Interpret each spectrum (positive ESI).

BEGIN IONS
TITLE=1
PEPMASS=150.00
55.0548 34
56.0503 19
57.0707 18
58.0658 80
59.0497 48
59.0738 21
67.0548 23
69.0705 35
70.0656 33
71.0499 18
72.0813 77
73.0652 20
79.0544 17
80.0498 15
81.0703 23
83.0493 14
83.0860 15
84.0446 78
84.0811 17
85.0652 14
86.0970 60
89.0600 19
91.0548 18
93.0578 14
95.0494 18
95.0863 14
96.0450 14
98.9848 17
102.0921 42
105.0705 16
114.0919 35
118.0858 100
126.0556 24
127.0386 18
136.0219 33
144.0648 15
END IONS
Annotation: Unknown. Elutes at 11.3 min.

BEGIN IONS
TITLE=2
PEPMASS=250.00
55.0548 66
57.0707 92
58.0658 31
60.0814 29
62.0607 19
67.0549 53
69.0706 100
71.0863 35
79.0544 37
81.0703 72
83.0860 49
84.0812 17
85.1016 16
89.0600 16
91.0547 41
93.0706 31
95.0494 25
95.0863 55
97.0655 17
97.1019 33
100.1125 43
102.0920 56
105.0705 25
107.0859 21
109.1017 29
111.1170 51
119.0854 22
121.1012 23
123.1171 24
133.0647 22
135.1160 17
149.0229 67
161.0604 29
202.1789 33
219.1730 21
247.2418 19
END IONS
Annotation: Small ions: 95.0494 C6H7O+. Elutes at 11.3 min.

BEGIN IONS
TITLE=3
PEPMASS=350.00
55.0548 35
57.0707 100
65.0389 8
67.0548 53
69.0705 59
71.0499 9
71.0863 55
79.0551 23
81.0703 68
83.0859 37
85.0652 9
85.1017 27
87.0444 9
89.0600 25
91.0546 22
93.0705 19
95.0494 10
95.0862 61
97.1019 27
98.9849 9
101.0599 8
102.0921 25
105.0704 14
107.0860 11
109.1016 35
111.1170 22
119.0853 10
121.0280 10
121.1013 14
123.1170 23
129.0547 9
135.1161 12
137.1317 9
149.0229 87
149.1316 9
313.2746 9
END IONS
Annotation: Small ions: 129.0547 C6H9O3+, 123.1170 C9H15+, 119.0853 C9H11+, 111.1170 C8H15+, 109.1016 C8H13+, 107.0860 C8H11+, 105.0704 C8H9+, 101.0599 C5H9O2+, 95.0494 C6H7O+, 91.0546 C7H7+, 89.0600 C4H9O2+, 87.0444 C4H7O2+, 85.1017 C6H13+, 85.0652 C5H9O+, 83.0859 C6H11+, 81.0703 C6H9+, 65.0389 C5H5+. Elutes at 11.3 min.

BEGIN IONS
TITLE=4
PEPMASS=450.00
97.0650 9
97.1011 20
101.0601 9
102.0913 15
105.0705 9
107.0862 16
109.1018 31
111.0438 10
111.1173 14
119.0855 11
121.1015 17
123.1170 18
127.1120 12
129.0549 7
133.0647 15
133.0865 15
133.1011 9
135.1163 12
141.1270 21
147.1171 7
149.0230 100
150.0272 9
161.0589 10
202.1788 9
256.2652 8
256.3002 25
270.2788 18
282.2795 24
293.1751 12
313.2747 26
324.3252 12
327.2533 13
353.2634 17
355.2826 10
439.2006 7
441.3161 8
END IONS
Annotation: Small ions: 147.1171 C11H15+, 133.0647 C9H9O+, 129.0549 C6H9O3+, 127.1120 C8H15O+, 123.1170 C9H15+, 119.0855 C9H11+, 111.1173 C8H15+, 111.0438 C6H7O2+, 102.0913 C5H12NO+, 101.0601 C5H9O2+, 97.1011 C7H13+, 97.0650 C6H9O+. Elutes at 11.3 min.

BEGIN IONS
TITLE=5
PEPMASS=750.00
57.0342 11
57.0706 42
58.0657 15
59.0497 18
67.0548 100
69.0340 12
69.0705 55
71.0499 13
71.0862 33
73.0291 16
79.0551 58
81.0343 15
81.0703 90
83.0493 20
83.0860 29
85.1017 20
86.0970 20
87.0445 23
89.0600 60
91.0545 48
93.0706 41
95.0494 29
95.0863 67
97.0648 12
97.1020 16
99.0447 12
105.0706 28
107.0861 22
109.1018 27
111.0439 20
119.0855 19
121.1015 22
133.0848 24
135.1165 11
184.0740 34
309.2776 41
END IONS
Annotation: Small ions: 135.1165 C10H15+, 119.0855 C9H11+, 111.0439 C6H7O2+, 97.0648 C6H9O+, 95.0494 C6H7O+, 91.0545 C7H7+, 89.0600 C4H9O2+, 87.0445 C4H7O2+, 83.0860 C6H11+, 83.0493 C5H7O+, 81.0703 C6H9+, 59.0497 C3H7O+. Elutes at 11.3 min.

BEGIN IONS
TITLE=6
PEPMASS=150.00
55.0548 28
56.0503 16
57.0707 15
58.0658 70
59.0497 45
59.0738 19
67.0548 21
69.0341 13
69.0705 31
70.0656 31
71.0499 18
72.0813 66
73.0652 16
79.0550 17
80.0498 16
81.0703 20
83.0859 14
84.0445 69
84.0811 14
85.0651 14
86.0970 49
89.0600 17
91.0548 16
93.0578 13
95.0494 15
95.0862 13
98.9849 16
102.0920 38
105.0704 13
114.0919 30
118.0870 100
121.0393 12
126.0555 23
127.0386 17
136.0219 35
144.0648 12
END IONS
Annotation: No confident match or formula. Elutes at 11.3 min.

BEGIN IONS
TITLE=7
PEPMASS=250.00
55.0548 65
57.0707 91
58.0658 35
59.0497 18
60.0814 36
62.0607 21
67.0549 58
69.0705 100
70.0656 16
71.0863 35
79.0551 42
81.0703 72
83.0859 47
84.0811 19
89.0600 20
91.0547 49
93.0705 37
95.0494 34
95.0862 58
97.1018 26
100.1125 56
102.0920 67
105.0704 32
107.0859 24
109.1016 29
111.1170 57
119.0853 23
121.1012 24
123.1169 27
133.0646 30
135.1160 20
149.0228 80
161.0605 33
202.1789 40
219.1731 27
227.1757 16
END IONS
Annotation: Small ions: 95.0494 C6H7O+. Elutes at 11.3 min.

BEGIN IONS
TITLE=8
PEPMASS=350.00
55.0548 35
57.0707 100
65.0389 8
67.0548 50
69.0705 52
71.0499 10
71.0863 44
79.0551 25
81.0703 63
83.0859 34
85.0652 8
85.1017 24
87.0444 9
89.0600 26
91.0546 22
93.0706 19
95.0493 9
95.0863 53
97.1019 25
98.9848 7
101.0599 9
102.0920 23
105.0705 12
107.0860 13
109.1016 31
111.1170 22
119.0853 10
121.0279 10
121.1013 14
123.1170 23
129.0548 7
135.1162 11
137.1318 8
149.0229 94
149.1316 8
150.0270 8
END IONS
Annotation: Small ions: 129.0548 C6H9O3+, 123.1170 C9H15+, 119.0853 C9H11+, 111.1170 C8H15+, 109.1016 C8H13+, 107.0860 C8H11+, 101.0599 C5H9O2+, 95.0493 C6H7O+, 91.0546 C7H7+, 89.0600 C4H9O2+, 87.0444 C4H7O2+, 85.1017 C6H13+, 85.0652 C5H9O+, 83.0859 C6H11+, 81.0703 C6H9+, 65.0389 C5H5+. Elutes at 11.3 min.

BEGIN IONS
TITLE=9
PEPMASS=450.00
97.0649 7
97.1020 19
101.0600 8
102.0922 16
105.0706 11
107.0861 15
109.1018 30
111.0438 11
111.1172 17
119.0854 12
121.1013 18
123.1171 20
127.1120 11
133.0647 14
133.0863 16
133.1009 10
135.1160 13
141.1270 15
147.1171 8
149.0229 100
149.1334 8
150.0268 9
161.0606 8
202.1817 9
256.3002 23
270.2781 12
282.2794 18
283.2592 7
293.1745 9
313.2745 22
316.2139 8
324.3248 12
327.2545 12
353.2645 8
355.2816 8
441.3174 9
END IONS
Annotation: Small ions: 147.1171 C11H15+, 127.1120 C8H15O+, 123.1171 C9H15+, 119.0854 C9H11+, 111.1172 C8H15+, 111.0438 C6H7O2+, 107.0861 C8H11+, 101.0600 C5H9O2+, 97.0649 C6H9O+. Elutes at 11.3 min.

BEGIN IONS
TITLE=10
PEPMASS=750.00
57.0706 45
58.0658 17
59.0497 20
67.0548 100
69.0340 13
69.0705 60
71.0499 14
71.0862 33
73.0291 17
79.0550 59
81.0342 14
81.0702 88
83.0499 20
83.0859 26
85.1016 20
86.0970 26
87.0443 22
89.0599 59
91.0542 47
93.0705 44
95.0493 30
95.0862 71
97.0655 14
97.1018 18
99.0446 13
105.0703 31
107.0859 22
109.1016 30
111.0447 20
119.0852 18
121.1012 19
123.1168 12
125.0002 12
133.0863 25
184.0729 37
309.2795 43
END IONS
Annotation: Small ions: 123.1168 C9H15+, 119.0852 C9H11+, 109.1016 C8H13+, 107.0859 C8H11+, 105.0703 C8H9+, 99.0446 C5H7O2+, 95.0493 C6H7O+, 91.0542 C7H7+, 89.0599 C4H9O2+, 87.0443 C4H7O2+, 86.0970 C5H12N+, 85.1016 C6H13+, 83.0859 C6H11+, 81.0702 C6H9+, 69.0340 C4H5O+. Elutes at 11.3 min.

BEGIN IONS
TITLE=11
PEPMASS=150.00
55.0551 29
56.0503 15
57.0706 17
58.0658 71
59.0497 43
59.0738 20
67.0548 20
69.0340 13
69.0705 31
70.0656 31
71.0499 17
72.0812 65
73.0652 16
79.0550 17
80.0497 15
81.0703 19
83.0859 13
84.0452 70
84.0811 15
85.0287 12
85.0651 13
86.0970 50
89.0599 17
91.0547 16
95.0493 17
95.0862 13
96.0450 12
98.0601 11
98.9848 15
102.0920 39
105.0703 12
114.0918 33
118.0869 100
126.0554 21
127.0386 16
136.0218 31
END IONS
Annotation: Small ions: 85.0287 C4H5O2+. Elutes at 11.3 min.

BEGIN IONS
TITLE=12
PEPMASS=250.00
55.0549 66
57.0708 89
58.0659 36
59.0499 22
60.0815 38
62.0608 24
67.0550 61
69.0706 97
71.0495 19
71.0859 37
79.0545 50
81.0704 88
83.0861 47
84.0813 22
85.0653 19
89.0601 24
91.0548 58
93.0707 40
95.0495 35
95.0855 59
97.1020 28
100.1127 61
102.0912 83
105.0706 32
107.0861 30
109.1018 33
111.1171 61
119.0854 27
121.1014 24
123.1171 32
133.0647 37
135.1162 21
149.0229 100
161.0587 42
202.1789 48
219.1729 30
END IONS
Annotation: Small ions: 95.0495 C6H7O+, 71.0495 C4H7O+. Elutes at 11.3 min.

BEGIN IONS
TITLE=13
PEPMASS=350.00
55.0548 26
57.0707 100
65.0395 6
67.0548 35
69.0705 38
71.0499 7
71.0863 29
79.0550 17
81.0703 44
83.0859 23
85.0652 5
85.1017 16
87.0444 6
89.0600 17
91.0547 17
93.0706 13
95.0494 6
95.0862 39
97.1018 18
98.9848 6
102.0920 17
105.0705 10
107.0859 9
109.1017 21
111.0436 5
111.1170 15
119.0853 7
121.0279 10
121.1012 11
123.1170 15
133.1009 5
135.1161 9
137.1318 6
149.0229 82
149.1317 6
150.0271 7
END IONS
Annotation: Small ions: 123.1170 C9H15+, 119.0853 C9H11+, 111.1170 C8H15+, 109.1017 C8H13+, 107.0859 C8H11+, 95.0494 C6H7O+, 91.0547 C7H7+, 89.0600 C4H9O2+, 87.0444 C4H7O2+, 85.1017 C6H13+, 85.0652 C5H9O+, 83.0859 C6H11+, 81.0703 C6H9+. Elutes at 11.3 min.

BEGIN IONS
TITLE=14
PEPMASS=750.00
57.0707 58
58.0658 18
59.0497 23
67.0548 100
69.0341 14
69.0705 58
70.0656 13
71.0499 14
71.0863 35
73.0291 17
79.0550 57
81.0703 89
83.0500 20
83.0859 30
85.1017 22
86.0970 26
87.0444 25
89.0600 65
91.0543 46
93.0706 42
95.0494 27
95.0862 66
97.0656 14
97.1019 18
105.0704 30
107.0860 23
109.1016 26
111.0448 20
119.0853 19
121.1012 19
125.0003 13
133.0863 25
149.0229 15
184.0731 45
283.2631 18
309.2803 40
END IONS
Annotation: Small ions: 119.0853 C9H11+, 109.1016 C8H13+, 107.0860 C8H11+, 95.0494 C6H7O+, 91.0543 C7H7+, 89.0600 C4H9O2+, 87.0444 C4H7O2+, 85.1017 C6H13+, 83.0859 C6H11+, 81.0703 C6H9+, 70.0656 C4H8N+. Elutes at 11.4 min.

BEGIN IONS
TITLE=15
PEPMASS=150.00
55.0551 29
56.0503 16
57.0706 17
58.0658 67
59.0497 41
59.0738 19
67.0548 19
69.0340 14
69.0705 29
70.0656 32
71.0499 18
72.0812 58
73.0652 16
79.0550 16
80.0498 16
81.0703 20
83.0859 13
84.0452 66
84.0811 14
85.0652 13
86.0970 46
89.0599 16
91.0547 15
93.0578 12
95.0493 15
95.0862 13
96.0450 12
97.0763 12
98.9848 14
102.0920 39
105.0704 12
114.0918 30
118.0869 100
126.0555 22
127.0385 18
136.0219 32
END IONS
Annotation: Unknown. Elutes at 11.4 min.

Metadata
Source given for the study: Water
Preparation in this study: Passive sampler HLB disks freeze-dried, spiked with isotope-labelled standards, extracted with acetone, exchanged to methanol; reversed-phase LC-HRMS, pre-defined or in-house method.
Material: drinking water passive sampler extract
Method: in-house method, reversed-phase LC-HRMS
Tags: Network
Repository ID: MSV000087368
